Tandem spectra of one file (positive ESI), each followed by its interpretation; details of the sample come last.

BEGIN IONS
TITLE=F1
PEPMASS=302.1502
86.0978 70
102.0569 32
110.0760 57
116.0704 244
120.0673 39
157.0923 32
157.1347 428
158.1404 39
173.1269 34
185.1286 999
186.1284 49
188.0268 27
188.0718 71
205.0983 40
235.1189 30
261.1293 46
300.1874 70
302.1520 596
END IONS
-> Ranked ion formulas (unconfirmed): C16H20N3O3+ (score 0.61, explains 69%). The first would be C16H19N3O3 as [M+H]+. Under C16H20N3O3+: main product ions: 205.0983 C11H13N2O2+, 188.0718 C11H10NO2+, 186.1284 C13H16N+, 116.0704 C5H10NO2+, 86.0978 C5H12N+. Observed at 120 s.

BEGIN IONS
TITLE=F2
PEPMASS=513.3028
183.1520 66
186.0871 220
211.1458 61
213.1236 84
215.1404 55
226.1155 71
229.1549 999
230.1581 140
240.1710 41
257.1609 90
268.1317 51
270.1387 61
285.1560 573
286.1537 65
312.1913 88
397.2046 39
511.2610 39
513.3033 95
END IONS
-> C23H41N6O7+; most likely C23H40N6O7 as [M+H]+. No structure assigned. Observed at 151 s.
Peaks:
- 186.0871: C7H12N3O3+
- 213.1236: C10H17N2O3+
- 226.1155: C5H16N5O5+
- 229.1549: C11H21N2O3+
- 240.1710: C12H22N3O2+
- 257.1609: C11H21N4O3+
- 270.1387: C7H20N5O6+
- 285.1560: C12H21N4O4+
- 286.1537: C11H20N5O4+
- 312.1913: C15H26N3O4+
- 513.3033: C23H41N6O7+ precursor

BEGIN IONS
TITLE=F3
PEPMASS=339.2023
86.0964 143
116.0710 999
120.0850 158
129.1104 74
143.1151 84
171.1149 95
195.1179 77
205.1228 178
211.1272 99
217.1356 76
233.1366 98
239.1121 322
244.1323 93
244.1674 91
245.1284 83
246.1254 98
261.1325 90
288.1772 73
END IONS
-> Tentative composition C16H27N4O4+. This scan alone may not settle the call. Observed at 168 s.
Peaks:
- 86.0964: C5H12N+
- 116.0710: C5H10NO2+
- 171.1149: C13H15+
- 205.1228: C13H17O2+
- 217.1356: C13H17N2O+
- 239.1121: C10H15N4O3+
- 244.1323: C15H18NO2+
- 245.1284: C14H17N2O2+
- 246.1254: C13H16N3O2+
- 261.1325: C13H17N4O2+

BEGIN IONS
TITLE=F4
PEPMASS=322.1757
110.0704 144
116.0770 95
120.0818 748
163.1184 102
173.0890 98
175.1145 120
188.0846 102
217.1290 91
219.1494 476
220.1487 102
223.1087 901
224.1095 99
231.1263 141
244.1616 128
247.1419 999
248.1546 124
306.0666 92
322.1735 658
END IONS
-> Tentative composition C16H24N3O4+. Observed at 99 s.
Peaks:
- 110.0704: C5H8N3+
- 120.0818: C8H10N+
- 219.1494: C13H19N2O+
- 223.1087: C11H15N2O3+
- 247.1419: C14H19N2O2+
- 322.1735: C16H24N3O4+ precursor
Structure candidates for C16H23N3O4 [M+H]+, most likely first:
- 0.17 Val-Phe-Gly, CC(C)C(N)C(=O)NC(Cc1ccccc1)C(=O)NCC(=O)O
- 0.12 Phe-Val-Gly, CC(C)C(NC(=O)C(N)Cc1ccccc1)C(=O)NCC(=O)O
- 0.05 CCCC(N)C(=O)NC(Cc1ccccc1)C(=O)NCC(=O)O (in silico)
- 0.66 something else

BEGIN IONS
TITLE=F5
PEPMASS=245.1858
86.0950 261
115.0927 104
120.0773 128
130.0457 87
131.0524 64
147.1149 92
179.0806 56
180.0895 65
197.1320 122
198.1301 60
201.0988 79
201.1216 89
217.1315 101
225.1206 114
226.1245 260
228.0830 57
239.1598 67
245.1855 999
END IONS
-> The ion is C12H25N2O3+. This scan alone may not settle the call. Observed at 127 s.

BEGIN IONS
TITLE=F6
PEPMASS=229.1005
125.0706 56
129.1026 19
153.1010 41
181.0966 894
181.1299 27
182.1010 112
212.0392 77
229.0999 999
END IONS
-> [M+H]+ of C10H16N2O2S; a weak lead is cyclo(methionylpropyl), CSCCC1NC(=O)C2CCCN2C1=O or something close to it. Observed at 129 s.
Peaks:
- 125.0706: C6H9N2O+
- 153.1010: C8H13N2O+
- 181.0966: C9H13N2O2+
- 229.0999: C10H17N2O2S+ precursor
Structure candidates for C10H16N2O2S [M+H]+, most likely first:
- 0.57 cyclo(methionylpropyl), CSCCC1NC(=O)C2CCCN2C1=O
- 0.43 something else

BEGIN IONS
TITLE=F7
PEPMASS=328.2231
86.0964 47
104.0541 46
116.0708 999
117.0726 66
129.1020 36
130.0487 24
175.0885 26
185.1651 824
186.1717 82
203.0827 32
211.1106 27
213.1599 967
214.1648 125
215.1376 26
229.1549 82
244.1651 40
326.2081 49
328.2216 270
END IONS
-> [M+H]+ of C16H29N3O4; a weak lead is Ile-Val-Pro, CCC(C)C(N)C(=O)NC(C(=O)N1CCCC1C(=O)O)C(C)C or something close to it. Observed at 118 s.
Peaks:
- 86.0964: C5H12N+
- 116.0708: C5H10NO2+
- 185.1651: C10H21N2O+
- 213.1599: C11H21N2O2+
- 229.1549: C11H21N2O3+
- 244.1651: C11H22N3O3+
- 328.2216: C16H30N3O4+ precursor
Structure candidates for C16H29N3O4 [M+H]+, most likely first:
- 0.29 Val-Leu-Pro, CC(C)CC(NC(=O)C(N)C(C)C)C(=O)N1CCCC1C(=O)O
- 0.14 Val-Ile-Pro, CCC(C)C(NC(=O)C(N)C(C)C)C(=O)N1CCCC1C(=O)O
- 0.06 Ile-Val-Pro, CCC(C)C(N)C(=O)NC(C(=O)N1CCCC1C(=O)O)C(C)C
- 0.05 Leu-Val-Pro, CC(C)CC(N)C(=O)NC(C(=O)N1CCCC1C(=O)O)C(C)C
- 0.46 something else

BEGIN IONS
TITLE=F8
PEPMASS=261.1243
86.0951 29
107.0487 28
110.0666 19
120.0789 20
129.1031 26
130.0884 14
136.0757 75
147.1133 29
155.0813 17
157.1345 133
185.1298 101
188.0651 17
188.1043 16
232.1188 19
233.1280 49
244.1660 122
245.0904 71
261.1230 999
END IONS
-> The ion is C14H17N2O3+. Observed at 108 s.

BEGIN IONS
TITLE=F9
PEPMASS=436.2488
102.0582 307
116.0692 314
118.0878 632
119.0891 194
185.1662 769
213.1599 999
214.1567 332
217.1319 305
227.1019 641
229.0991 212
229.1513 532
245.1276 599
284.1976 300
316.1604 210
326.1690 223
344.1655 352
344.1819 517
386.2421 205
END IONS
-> Fragments with one fitting formula: 118.0878 C5H12NO2+, 116.0692 C5H10NO2+. Observed at 206 s.

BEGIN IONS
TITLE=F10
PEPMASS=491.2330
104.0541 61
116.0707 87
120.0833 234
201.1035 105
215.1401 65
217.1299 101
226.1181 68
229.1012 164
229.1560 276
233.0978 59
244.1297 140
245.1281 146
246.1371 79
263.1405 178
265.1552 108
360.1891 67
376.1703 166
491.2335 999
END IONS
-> Tentative composition C24H35N4O5S+. Observed at 182 s.
Peaks:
- 104.0541: C4H10NS+
- 116.0707: C5H10NO2+
- 120.0833: C5H14NS+
- 215.1401: C10H19N2O3+
- 217.1299: C8H17N4O3+
- 226.1181: C10H16N3O3+
- 244.1297: C10H18N3O4+
- 245.1281: C14H17N2O2+
- 360.1891: C19H26N3O4+
- 376.1703: C19H26N3O3S+
- 491.2335: C24H35N4O5S+ precursor

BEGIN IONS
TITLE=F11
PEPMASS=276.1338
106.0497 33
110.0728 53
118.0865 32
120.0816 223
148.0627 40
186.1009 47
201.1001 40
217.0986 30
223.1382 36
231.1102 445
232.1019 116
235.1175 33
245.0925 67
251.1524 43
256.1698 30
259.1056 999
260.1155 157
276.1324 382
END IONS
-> [M+H]+ of C14H17N3O3; a weak lead is Cyclo(S-Phe-S-Gln), NC(=O)CCC1NC(=O)C(Cc2ccccc2)NC1=O or something close to it. Likely class: Carboxylic acids and derivatives. Observed at 102 s.
Peaks:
- 120.0816: C8H10N+
- 186.1009: C11H12N3+
- 201.1001: C12H13N2O+
- 231.1102: C13H15N2O2+
- 245.0925: C13H13N2O3+
- 259.1056: C14H15N2O3+
- 276.1324: C14H18N3O3+ precursor
Structure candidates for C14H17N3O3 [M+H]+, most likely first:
- 0.61 Cyclo(S-Phe-S-Gln), NC(=O)CCC1NC(=O)C(Cc2ccccc2)NC1=O
- 0.39 something else

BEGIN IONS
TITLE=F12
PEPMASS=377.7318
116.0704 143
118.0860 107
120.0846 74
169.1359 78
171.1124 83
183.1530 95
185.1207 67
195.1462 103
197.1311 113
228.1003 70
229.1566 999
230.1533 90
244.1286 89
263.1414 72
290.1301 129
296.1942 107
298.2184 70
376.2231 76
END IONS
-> Fragments with one fitting formula: 118.0860 C5H12NO2+, 116.0704 C5H10NO2+. Observed at 206 s.

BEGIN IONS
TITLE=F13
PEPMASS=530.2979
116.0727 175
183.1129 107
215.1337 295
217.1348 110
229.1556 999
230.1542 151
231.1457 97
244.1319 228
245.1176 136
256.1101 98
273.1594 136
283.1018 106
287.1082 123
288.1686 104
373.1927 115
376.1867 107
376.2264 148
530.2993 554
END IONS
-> [M+H]+ of C27H39N5O6; a weak lead is CCC(C)C(NC(=O)C1CCCN1C(=O)C(Cc1ccccc1)NC(=O)C1CCCN1C(=O)CN)C(=O)O or something close to it. Likely class: Polypeptides. This scan alone may not settle the call. Observed at 208 s.
Peaks:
- 183.1129: C9H15N2O2+
- 217.1348: C13H17N2O+
- 230.1542: C15H20NO+
- 231.1457: C9H19N4O3+
- 244.1319: C15H18NO2+
- 245.1176: C15H17O3+
- 273.1594: C16H21N2O2+
- 283.1018: C11H15N4O5+
- 287.1082: C20H15O2+
- 373.1927: C24H25N2O2+
- 530.2993: C27H40N5O6+ precursor
Structure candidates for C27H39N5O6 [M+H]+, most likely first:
- 0.36 CCC(C)C(NC(=O)C1CCCN1C(=O)C(Cc1ccccc1)NC(=O)C1CCCN1C(=O)CN)C(=O)O
- 0.11 CC(C)CC(NC(=O)C1CCCN1C(=O)C(Cc1ccccc1)NC(=O)C1CCCN1C(=O)CN)C(=O)O
- 0.53 something else

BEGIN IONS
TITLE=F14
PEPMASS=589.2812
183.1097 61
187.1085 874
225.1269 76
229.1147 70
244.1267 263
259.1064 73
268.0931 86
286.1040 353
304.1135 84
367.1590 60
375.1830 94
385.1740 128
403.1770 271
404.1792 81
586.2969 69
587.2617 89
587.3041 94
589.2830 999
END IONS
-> Tentative composition C24H41N6O11+. Observed at 99 s.
Peaks:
- 183.1097: C4H15N4O4+
- 187.1085: C8H15N2O3+
- 225.1269: C16H17O+
- 229.1147: C5H17N4O6+
- 268.0931: C11H14N3O5+
- 589.2830: C24H41N6O11+ precursor

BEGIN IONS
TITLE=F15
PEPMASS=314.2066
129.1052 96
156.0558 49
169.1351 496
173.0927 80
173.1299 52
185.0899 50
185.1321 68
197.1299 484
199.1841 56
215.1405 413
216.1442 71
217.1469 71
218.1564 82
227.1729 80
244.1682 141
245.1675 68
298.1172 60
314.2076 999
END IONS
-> C15H28N3O4+; most likely C15H27N3O4 as [M+H]+. No structure assigned. This scan alone may not settle the call. Observed at 105 s.
Peaks:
- 156.0558: C9H6N3+
- 169.1351: C9H17N2O+
- 173.0927: C7H13N2O3+
- 173.1299: C8H17N2O2+
- 185.0899: C8H13N2O3+
- 185.1321: C14H17+
- 197.1299: C10H17N2O2+
- 215.1405: C10H19N2O3+
- 227.1729: C12H23N2O2+
- 314.2076: C15H28N3O4+ precursor
Structure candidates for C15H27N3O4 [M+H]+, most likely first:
- 0.47 Pro-Val-Val, CC(C)C(NC(=O)C(NC(=O)C1CCCN1)C(C)C)C(=O)O
- 0.04 Val-Pro-Val, CC(C)C(N)C(=O)N1CCCC1C(=O)NC(C(=O)O)C(C)C
- 0.49 something else

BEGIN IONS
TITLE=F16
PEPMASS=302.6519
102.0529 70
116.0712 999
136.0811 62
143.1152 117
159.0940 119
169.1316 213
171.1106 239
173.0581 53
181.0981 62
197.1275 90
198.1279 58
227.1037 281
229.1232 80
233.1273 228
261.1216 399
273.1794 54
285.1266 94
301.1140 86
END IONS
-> Fragments with one fitting formula: 102.0529 C4H8NO2+. Observed at 144 s.

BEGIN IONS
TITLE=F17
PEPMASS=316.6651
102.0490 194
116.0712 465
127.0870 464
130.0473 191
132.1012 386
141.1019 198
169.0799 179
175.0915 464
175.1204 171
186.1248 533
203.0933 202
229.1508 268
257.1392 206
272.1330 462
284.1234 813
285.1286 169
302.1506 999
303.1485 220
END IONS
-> Fragments with one fitting formula: 116.0712 C5H10NO2+. Observed at 142 s.

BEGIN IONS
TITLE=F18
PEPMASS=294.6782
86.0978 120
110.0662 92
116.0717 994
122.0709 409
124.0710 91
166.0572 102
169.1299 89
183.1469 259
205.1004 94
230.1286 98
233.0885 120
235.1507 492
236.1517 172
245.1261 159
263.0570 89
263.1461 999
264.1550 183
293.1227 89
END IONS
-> Fragments with one fitting formula: 86.0978 C5H12N+. Observed at 169 s.

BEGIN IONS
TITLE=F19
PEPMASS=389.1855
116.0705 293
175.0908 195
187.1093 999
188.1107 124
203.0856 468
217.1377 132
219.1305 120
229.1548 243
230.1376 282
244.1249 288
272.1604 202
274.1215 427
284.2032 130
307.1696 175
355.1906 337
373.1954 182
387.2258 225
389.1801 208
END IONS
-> C16H29N4O5S+; most likely C16H28N4O5S as [M+H]+. No structure assigned. This scan alone may not settle the call. Observed at 102 s.
Peaks:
- 116.0705: C5H10NO2+
- 175.0908: C7H15N2OS+
- 217.1377: C10H21N2OS+
- 229.1548: C11H21N2O3+
- 230.1376: C11H20NO4+
- 272.1604: C12H22N3O4+
- 307.1696: C13H27N2O4S+
- 389.1801: C16H29N4O5S+ precursor

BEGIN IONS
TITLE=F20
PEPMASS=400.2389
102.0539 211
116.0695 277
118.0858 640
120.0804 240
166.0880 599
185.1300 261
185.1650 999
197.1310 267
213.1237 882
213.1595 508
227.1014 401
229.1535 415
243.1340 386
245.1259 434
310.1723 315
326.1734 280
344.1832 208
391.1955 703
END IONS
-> Fragments with one fitting formula: 118.0858 C5H12NO2+, 116.0695 C5H10NO2+, 102.0539 C4H8NO2+. Observed at 202 s.

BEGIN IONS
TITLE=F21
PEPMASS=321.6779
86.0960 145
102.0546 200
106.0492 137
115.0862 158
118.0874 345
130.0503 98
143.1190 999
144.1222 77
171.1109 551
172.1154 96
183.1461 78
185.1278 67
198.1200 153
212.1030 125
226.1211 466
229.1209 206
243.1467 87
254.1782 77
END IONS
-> Fragments with one fitting formula: 118.0874 C5H12NO2+, 115.0862 C5H11N2O+, 106.0492 C3H8NO3+, 102.0546 C4H8NO2+, 86.0960 C5H12N+. Observed at 151 s.

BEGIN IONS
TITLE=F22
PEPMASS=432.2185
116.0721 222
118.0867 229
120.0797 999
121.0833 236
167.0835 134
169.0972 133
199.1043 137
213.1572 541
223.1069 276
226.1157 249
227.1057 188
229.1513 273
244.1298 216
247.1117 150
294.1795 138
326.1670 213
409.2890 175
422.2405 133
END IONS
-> Fragments with one fitting formula: 118.0867 C5H12NO2+, 116.0721 C5H10NO2+. Observed at 205 s.

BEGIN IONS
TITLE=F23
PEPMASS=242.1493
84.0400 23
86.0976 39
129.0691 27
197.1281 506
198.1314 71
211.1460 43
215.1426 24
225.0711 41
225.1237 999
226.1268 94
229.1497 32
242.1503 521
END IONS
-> Likely CC(C)CC1NC(=O)C(CCC(N)=O)NC1=O or a close isomer (C11H19N3O3, [M+H]+). Observed at 100 s.
Peaks:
- 197.1281: C10H17N2O2+
- 225.1237: C11H17N2O3+
- 242.1503: C11H20N3O3+ precursor
Structure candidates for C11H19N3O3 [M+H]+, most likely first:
- 0.70 CC(C)CC1NC(=O)C(CCC(N)=O)NC1=O
- 0.30 something else

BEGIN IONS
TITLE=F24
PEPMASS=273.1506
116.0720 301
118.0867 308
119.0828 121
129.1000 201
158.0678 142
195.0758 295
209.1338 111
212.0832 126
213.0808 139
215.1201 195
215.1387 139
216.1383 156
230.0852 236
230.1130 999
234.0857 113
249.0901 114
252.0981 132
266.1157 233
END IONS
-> Losses from the precursor: CH2O2 + H2O to 209.1338. Fragments with one fitting formula: 118.0867 C5H12NO2+. Observed at 103 s.

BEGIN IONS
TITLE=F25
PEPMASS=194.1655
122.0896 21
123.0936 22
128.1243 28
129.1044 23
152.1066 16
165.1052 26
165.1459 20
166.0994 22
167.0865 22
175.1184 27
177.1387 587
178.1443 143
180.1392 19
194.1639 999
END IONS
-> Losses from the precursor: NH3 to 177.1387. Ranked ion formulas (unconfirmed): C11H20N3+ (score 0.73, explains 39%). The first would be C11H19N3 as [M+H]+. Observed at 110 s.

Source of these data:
Organism or sample type: Staphylococcus haemolyticus
Mass spectrometer: maXis
Preparation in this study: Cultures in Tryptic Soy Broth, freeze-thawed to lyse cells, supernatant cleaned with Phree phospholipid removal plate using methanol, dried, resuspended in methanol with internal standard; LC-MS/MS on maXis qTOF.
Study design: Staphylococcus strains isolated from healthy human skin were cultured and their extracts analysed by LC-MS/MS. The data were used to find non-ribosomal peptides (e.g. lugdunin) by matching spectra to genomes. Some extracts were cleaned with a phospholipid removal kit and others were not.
This injection: medium: Tryptic Soy Broth; material: bacterial culture supernatant extract; extract: methanol; setting: healthy human skin isolate
Title: Staphylococcus healthy skin isolates
